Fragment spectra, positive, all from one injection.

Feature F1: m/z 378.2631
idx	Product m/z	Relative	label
1	269.1896	100	C19H25O+
2	315.1951	67	C20H27O3+ loss of C2H9NO
3	251.1790	36	C19H23+
4	270.1932	14
5	337.1767	14
6	297.1843	10	C20H25O2+ loss of C2H11NO2
7	316.1985	9
8	195.1167	8	C15H15+
9	355.1879	6
10	360.2552	6
11	252.1825	6
12	95.0856	6	C7H11+
13	175.1116	5	C12H15O+
Annotation: Ion C22H36NO4+, likely [M+NH4]+ of C22H32O4; structure open. Class: Prenol lipids. (p = 0.86). RT = 4.6 min

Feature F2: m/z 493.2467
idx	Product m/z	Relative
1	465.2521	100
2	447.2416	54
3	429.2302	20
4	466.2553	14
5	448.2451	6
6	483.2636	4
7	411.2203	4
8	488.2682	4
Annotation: Precursor loses CO to 465.2521, CH2O2 to 447.2416, CH2O2 + H2O to 429.2302. Formula candidates: C32H33N2O3+ (72% of fragment height). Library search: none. RT = 4.6 min

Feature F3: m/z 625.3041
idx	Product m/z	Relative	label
1	148.0757	100	C9H10NO+
2	150.0913	62	C9H12NO+
3	166.0862	59	C9H12NO2+
4	275.1747	48	C16H23N2O2+
5	273.1591	44	C16H21N2O2+
6	291.1710	36	C16H23N2O3+
7	289.1361	29	C16H21N2OS+
8	166.0685	23	C9H12NS+
9	293.1865	22	C16H25N2O3+
10	164.0529	19	C9H10NS+
11	500.2214	18	C26H34N3O5S+
12	333.1259	17
13	168.1024	17	C9H14NO2+
14	210.0587	15	C10H12NO2S+
15	168.0483	15	C8H10NOS+
16	208.0430	15	C10H10NO2S+
17	464.2173	14
18	375.1356	14	C19H23N2O4S+
19	126.0913	13	C7H12NO+
20	165.0600	12	C9H11NS+•
21	335.1411	11	C17H23N2O3S+
22	149.0798	10
23	290.1391	8
24	233.1646	8	C14H21N2O+
25	140.0680	8
26	482.2290	5	C26H32N3O6+
27	231.1486	5	C14H19N2O+
28	166.0324	4	C8H8NOS+
Annotation: Ion C33H45N4O6S+, likely [M+H]+ of C33H44N4O6S; structure open. Class: Tetrapyrroles and derivatives. (p = 0.76). RT = 4.6 min

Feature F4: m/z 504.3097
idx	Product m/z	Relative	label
1	504.3106	100	C27H47NNaO4S+ (precursor)
2	145.1009	23	C11H13+
3	121.1009	22	C9H13+
4	95.0854	14	C7H11+
5	109.1011	13	C8H13+
6	371.2595	13
7	119.0853	12	C9H11+
8	187.1483	12	C14H19+
9	107.0854	11	C8H11+
10	147.1169	10	C11H15+
11	81.0700	10	C6H9+
12	159.1168	8	C12H15+
13	121.0653	8	C8H9O+
14	149.1325	7	C11H17+
15	219.1390	7
16	143.0855	7	C11H11+
17	161.0972	7
18	410.2164	7
19	97.0107	6	C5H5S+
20	191.1432	6	C13H19O+
21	267.8852	6
22	135.1168	6	C10H15+
Annotation: Best ion formula, uncertain: C27H47NNaO4S+. This ion alone may not settle the call. (p = 0.73). RT = 4.7 min

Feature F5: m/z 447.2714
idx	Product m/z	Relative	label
1	447.2694	100	C24H40NaO6+ (precursor)
2	133.0650	25	C9H9O+
3	353.2478	22	C24H33O2+ loss of H7NaO4
4	335.2359	22
5	147.1165	21	C11H15+
6	371.2580	21	C24H35O3+ loss of H5NaO3
7	159.1168	16	C12H15+
8	429.2989	15
9	445.2262	15
10	107.0852	15	C8H11+
11	109.1011	14	C8H13+
12	145.1007	14	C11H13+
13	95.0856	13	C7H11+
14	81.0702	12	C6H9+
15	133.1010	8	C10H13+
16	161.1323	8	C12H17+
17	121.1016	8	C9H13+
18	135.1170	7	C10H15+
19	175.1116	7	C12H15O+
20	97.0645	7	C6H9O+
21	199.1474	6	C15H19+
22	225.1640	6	C17H21+
23	393.2790	5
24	135.0800	5	C9H11O+
25	195.1374	5	C12H19O2+
26	69.0701	5	C5H9+
27	173.1320	5	C13H17+
28	149.0959	5	C10H13O+
Annotation: Best ion formula, uncertain: C24H40NaO6+. Class: Steroids and steroid derivatives. (p = 0.85). RT = 4.7 min.
Possible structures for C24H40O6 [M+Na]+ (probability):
CC(CCC(=O)O)C1CCC2C3C(O)C(O)C4CC(O)CCC4(C)C3CC(O)C12C (0.07)
CC(CCC(=O)O)C1CCC2C3C(O)C(O)C4CC(O)C(O)CC4(C)C3CCC12C (0.04)
something else (0.89)

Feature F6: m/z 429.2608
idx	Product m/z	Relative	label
1	429.2604	100	C24H38NaO5+ (precursor)
2	353.2476	24	C24H33O2+ loss of H5NaO3
3	411.2493	19	C24H36NaO4+ loss of H2O
4	371.2586	17	C24H35O3+ loss of H3NaO2
5	335.2347	12	C22H32NaO+ loss of C2H6O4
6	145.1009	9	C11H13+
7	147.1167	8	C11H15+
8	159.1174	7	C12H15+
9	95.0854	7	C7H11+
10	157.1013	6	C12H13+
11	135.1167	6	C10H15+
12	195.1375	6	C12H19O2+
13	81.0699	6	C6H9+
14	175.1114	5	C12H15O+
15	343.2643	5	C23H35O2+ loss of CH3NaO3
16	133.0647	5	C9H9O+
17	389.2686	5	C24H37O4+ loss of HNaO
18	107.0854	5	C8H11+
19	109.1012	5	C8H13+
20	119.0853	4	C9H11+
21	121.1011	4	C9H13+
22	177.1273	4	C12H17O+
23	135.0804	4	C9H11O+
24	207.1384	2	C13H19O2+
25	325.2546	2
26	161.1326	2	C12H17+
27	133.1010	2	C10H13+
28	199.1473	2	C15H19+
Annotation: [M+Na]+ of C24H38O5; a weak lead is CC(CCC(=O)O)C1CCC2C3C(=O)C(O)C4CC(O)CCC4(C)C3CCC12C or something close to it. Class: Steroids and steroid derivatives. (p = 0.57). RT = 4.7 min

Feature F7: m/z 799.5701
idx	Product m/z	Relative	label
1	355.2632	100	C24H35O2+
2	373.2738	48	C24H37O3+
3	337.2523	13	C24H33O+
4	356.2665	13
5	159.1167	12	C12H15+
6	391.2846	7	C24H39O4+
7	161.1326	6	C12H17+
8	147.1169	6	C11H15+
9	145.1012	6	C11H13+
10	319.2417	6	C24H31+
11	199.1478	5	C15H19+
12	374.2770	5
13	213.1630	5	C16H21+
14	173.1322	5	C13H17+
15	105.0699	4	C8H9+
16	95.0856	4	C7H11+
17	133.1011	4	C10H13+
18	135.1169	4
19	119.0857	3
20	241.1943	3
21	81.0699	3
22	107.0852	3
23	149.1322	3
24	121.1011	3
Annotation: Best ion formula, uncertain: C48H79O9+. This ion alone may not settle the call. (p = 0.84). RT = 4.7 min

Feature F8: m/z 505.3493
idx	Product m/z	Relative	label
1	505.3526	100	C28H50NaO6+ (precursor)
2	487.3411	11	C28H48NaO5+ loss of H2O
3	109.1012	7	C8H13+
4	147.1173	7	C11H15+
5	159.1167	7	C12H15+
6	95.0857	4	C7H11+
7	373.2762	4
8	133.1013	3	C10H13+
9	447.3457	3
10	145.1008	3	C11H13+
11	93.0701	3	C7H9+
12	161.1321	3	C12H17+
13	123.1173	2	C9H15+
14	121.1011	2	C9H13+
15	165.0919	2	C10H13O2+
16	211.1467	2
17	355.2645	2
18	97.0653	2	C6H9O+
19	81.0701	2	C6H9+
20	268.8844	2
21	119.0857	2	C9H11+
22	175.1483	2	C13H19+
23	302.8417	2
24	135.1173	2	C10H15+
25	109.0649	2	C7H9O+
26	177.2169	2
27	137.0591	2	C8H9O2+
28	86.9121	2
Annotation: Best ion formula, uncertain: C28H50NaO6+. (p = 0.53). RT = 4.8 min

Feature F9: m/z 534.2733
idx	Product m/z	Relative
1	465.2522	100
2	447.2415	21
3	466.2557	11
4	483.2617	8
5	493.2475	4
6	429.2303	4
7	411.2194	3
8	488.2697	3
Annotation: Formula candidates: C25H44NO9S+ (84% of fragment height). Top candidate: [M+H]+ of C25H43NO9S. Under C25H44NO9S+: fragments: 493.2475 C23H41O9S+, 465.2522 C22H41O8S+, 447.2415 C22H39O7S+, 429.2303 C22H37O6S+. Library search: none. RT = 4.8 min

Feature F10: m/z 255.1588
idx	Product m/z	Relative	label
1	195.1379	100	C12H19O2+ loss of C2H4O2
2	109.1011	22	C8H13+
3	172.0965	19
4	236.2374	16
5	87.0443	12	C4H7O2+
6	232.9275	11
7	149.1326	10	C11H17+
8	151.1478	9	C11H19+
9	139.0752	9	C8H11O2+
10	255.1585	9	C14H23O4+ (precursor)
11	224.1246	9
12	57.0703	7	C4H9+
13	95.0854	7	C7H11+
14	125.0959	6	C8H13O+
15	167.1429	6	C11H19O+ loss of C3H4O3
16	250.9377	4
17	135.0802	4
18	233.1295	4
19	237.2400	3
20	196.1408	3
21	83.0855	3
22	84.9598	3
23	204.9325	3
Annotation: Ion C14H23O4+, likely [M+H]+ of C14H22O4; structure open. (p = 0.86). RT = 4.8 min

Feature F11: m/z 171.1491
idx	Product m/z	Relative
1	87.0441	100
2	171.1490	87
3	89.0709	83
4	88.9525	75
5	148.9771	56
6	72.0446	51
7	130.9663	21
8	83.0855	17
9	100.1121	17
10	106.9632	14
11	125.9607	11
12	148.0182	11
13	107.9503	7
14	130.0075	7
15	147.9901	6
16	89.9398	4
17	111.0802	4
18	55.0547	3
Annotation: Ion C9H19N2O+, likely [M+H]+ of C9H18N2O; structure open. Much of the strong signal is not assigned to this ion. RT = 4.8 min

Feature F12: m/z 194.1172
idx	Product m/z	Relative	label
1	194.1174	100	C11H16NO2+ (precursor)
2	135.0439	54	C8H7O2+ loss of C3H9N
3	58.0655	16	C3H8N+
4	107.0490	3	C7H7O+ loss of C4H9NO
5	136.0473	2
Annotation: Tentatively (4-carboxyphenyl)methyl-trimethylazanium, C[N+](C)(C)Cc1ccc(C(=O)O)cc1 (C11H16NO2, [M]+). (p = 0.58). RT = 4.8 min.
Possible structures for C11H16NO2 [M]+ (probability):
(4-carboxyphenyl)methyl-trimethylazanium, C[N+](C)(C)Cc1ccc(C(=O)O)cc1 (0.58)
(3-carboxyphenyl)methyl-trimethylazanium, C[N+](C)(C)Cc1cccc(C(=O)O)c1 (0.06)
something else (0.36)

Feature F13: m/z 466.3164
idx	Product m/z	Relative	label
1	60.0448	100
2	353.2474	84	C24H33O2+
3	335.2366	51	C24H31O+
4	371.2576	46	C24H35O3+ loss of C2H9NO3
5	61.0400	41
6	389.2692	27	C24H37O4+ loss of C2H7NO2
7	95.0853	11	C7H11+
8	121.1014	11	C9H13+
9	159.1170	11	C12H15+
10	343.2622	11	C23H35O2+
11	189.1277	11	C13H17O+
12	135.1170	10	C10H15+
13	325.2518	10	C23H33O+
14	147.1164	10	C11H15+
15	133.1012	9	C10H13+
16	177.1271	9	C12H17O+
17	145.1008	9	C11H13+
18	211.1481	9	C16H19+
19	107.0852	9	C8H11+
20	354.2506	9
21	317.2269	8	C24H29+
22	81.0699	8	C6H9+
23	157.1013	8	C12H13+
24	175.1116	8	C12H15O+
25	161.1325	7	C12H17+
26	173.1319	6	C13H17+
27	119.0854	6	C9H11+
28	229.1585	6	C16H21O+
Annotation: Best ion formula, uncertain: C26H44NO6+. Class: Steroids and steroid derivatives. (p = 0.86). RT = 4.9 min

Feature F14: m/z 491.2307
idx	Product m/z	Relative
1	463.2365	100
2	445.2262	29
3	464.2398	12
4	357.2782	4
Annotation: Precursor loses CO to 463.2365, CH2O2 to 445.2262. Formula candidates: C26H36ClN2O5+ (65% of fragment height); C30H32N2NaO3+ (65% of fragment height). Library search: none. RT = 4.9 min

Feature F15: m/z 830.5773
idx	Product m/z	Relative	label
1	353.2477	100	C24H33O2+
2	389.2689	85	C24H37O4+
3	371.2580	81	C24H35O3+
4	335.2362	41	C24H31O+
5	407.2798	16	C24H39O5+
6	424.3057	16	C24H42NO5+
7	343.2631	12	C23H35O2+
8	354.2516	6
9	390.2712	6
10	317.2270	5	C24H29+
11	229.1590	5	C16H21O+
12	189.1270	4
13	325.2528	4
14	157.1018	4
15	425.0270	3
16	139.0703	3
17	135.1159	3
Annotation: Best ion formula, uncertain: C48H80NO10+. This ion alone may not settle the call. (p = 0.85). RT = 4.9 min

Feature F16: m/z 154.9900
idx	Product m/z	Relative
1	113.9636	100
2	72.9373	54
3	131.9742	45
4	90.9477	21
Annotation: Reads as inorganic or metal-containing ion. (p = 0.80). RT = 4.9 min

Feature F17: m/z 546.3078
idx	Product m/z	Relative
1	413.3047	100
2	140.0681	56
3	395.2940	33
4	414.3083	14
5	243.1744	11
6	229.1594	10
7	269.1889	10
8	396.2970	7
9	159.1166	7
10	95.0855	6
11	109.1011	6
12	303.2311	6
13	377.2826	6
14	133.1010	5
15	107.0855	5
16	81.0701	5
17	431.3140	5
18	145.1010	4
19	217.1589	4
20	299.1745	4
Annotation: Best ion formula, uncertain: C27H48NO8S+. RT = 4.9 min

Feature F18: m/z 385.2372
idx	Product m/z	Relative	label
1	385.2372	100	C24H33O4+ (precursor)
2	361.1679	25
3	367.2281	22	C24H31O3+ loss of H2O
4	362.1734	14
5	95.0855	6	C7H11+
6	113.0961	5	C7H13O+
7	173.0960	5	C12H13O+
8	343.1590	5
9	121.1011	5	C9H13+
10	367.3005	4
11	81.0699	4	C6H9+
12	344.1623	4
13	145.1010	4	C11H13+
14	159.1162	4	C12H15+
15	173.1327	4	C13H17+
16	183.1166	4	C14H15+
17	266.1664	3	C19H22O+•
18	93.0698	3	C7H9+
19	107.0856	3	C8H11+
20	119.0854	3	C9H11+
21	109.1014	3	C8H13+
22	227.1782	3
23	171.0811	3	C12H11O+
24	349.2867	3
25	155.0855	3	C12H11+
26	131.0852	3	C10H11+
27	105.0696	3	C8H9+
28	147.1172	3	C11H15+
Annotation: Best ion formula, uncertain: C24H33O4+. (p = 0.90). RT = 4.9 min.
Possible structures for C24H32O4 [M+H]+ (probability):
Resibufogenin, CC12CCC(O)CC1CCC1C2CCC2(C)C(c3ccc(=O)oc3)CC3OC312 (0.36)
something else (0.64)

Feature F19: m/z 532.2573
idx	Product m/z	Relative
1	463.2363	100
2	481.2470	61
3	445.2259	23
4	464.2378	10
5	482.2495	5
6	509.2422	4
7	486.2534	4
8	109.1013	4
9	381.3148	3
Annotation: Formula candidates: C25H42NO9S+ (77% of fragment height). Under C25H42NO9S+: fragments: 463.2363 C22H39O8S+, 445.2259 C22H37O7S+. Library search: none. RT = 4.9 min

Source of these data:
Source: Mus musculus
Mass spectrometer: Q Exactive
Preparation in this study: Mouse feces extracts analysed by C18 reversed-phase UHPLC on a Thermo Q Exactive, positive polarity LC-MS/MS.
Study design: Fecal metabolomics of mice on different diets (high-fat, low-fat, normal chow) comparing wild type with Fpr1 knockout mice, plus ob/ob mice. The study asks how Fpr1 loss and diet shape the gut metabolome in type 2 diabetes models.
Material: feces
Medium: low-fat diet
Genotype: wild type
Title: SEED - Fpr1
